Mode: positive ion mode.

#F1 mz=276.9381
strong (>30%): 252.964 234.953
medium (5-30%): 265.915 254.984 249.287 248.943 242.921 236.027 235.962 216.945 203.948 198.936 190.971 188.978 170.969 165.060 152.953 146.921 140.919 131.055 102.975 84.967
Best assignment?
Reads as inorganic or metal-containing ion. This scan alone may not settle the call. Estimated probability 0.72. tR 112 s.

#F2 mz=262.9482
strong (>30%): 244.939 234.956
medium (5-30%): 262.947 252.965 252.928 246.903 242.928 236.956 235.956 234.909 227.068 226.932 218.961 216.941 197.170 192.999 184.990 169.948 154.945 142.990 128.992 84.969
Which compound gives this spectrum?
Best ion formula, uncertain: C9H5Cl2O5+. This scan alone may not settle the call. Estimated probability 0.78. tR 108 s.
Annotated peaks: 142.990: C6H4ClO2+; 218.961: C8H5Cl2O3+ (loss of CO2); 234.956: C8H5Cl2O4+ (loss of CO)

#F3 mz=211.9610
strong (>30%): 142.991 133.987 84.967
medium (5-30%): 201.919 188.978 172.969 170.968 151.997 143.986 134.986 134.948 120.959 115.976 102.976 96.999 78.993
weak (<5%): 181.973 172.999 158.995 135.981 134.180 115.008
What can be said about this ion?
Reads as inorganic or metal-containing ion. Estimated probability 0.80. tR 113 s.

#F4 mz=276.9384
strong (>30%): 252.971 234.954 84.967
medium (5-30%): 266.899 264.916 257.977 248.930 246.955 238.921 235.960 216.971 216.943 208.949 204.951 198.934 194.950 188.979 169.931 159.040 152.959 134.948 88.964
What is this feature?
Reads as inorganic or metal-containing ion. This scan alone may not settle the call. Estimated probability 0.66. tR 111 s.

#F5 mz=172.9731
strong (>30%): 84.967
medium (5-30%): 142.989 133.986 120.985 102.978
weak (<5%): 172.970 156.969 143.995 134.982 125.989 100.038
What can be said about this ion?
Reads as inorganic or metal-containing ion. Estimated probability 0.80. tR 107 s.

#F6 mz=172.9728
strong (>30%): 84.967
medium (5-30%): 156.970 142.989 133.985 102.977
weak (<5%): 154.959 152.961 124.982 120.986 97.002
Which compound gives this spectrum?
Reads as inorganic or metal-containing ion. Estimated probability 0.80. tR 105 s.

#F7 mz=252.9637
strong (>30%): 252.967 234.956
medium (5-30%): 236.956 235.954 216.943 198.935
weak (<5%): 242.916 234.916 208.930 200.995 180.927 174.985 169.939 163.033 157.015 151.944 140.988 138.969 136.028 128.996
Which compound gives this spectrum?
Reads as inorganic or metal-containing ion. Estimated probability 0.80. tR 113 s.

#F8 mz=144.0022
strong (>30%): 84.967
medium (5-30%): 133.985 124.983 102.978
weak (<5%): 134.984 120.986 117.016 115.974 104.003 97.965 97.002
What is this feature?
Reads as inorganic or metal-containing ion. Estimated probability 0.80. tR 108 s.

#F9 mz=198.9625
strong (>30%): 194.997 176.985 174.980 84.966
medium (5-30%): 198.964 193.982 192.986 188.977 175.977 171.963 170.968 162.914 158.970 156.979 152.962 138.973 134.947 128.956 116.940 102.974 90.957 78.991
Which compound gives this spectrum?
Reads as inorganic or metal-containing ion. Estimated probability 0.80. tR 111 s.

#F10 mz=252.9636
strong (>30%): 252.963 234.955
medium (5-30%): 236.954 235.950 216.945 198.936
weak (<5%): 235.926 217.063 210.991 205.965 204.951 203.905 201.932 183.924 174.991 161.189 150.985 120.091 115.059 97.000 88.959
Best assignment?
Reads as inorganic or metal-containing ion. Estimated probability 0.80. tR 112 s.

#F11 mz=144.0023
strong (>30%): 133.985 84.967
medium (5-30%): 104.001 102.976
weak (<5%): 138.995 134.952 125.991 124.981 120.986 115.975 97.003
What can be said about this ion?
Reads as inorganic or metal-containing ion. Estimated probability 0.80. tR 107 s.

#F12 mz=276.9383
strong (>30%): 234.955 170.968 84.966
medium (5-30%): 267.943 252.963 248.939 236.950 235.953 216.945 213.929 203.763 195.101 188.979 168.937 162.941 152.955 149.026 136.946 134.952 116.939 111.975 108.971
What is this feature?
Reads as inorganic or metal-containing ion. This scan alone may not settle the call. Estimated probability 0.69. tR 109 s.

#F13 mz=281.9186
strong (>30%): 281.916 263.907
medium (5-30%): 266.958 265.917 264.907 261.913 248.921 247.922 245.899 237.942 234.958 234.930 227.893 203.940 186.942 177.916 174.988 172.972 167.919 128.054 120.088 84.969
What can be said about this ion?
Neutral losses: HF to 261.913, 2 H2O to 245.899. tR 109 s.

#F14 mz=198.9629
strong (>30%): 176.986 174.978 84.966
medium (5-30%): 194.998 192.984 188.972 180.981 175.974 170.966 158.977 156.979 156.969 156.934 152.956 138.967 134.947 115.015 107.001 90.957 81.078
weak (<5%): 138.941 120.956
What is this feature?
Reads as inorganic or metal-containing ion. This scan alone may not settle the call. Estimated probability 0.78. tR 112 s.

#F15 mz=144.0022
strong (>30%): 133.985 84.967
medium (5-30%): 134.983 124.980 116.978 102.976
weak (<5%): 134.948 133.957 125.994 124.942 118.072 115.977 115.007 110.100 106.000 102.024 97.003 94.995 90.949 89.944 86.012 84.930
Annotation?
Reads as inorganic or metal-containing ion. Estimated probability 0.80. tR 106 s.

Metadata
Source: Mus musculus
Mass spectrometer: impact
Material: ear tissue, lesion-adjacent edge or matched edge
Extract: organic (dichloromethane:methanol 3:1)
Treatment: uninfected control
Time: 8 weeks post-infection
Study: Leishmania major ear infection Apr 2017
Keywords: cutaneous leishmaniasis, ear
MassIVE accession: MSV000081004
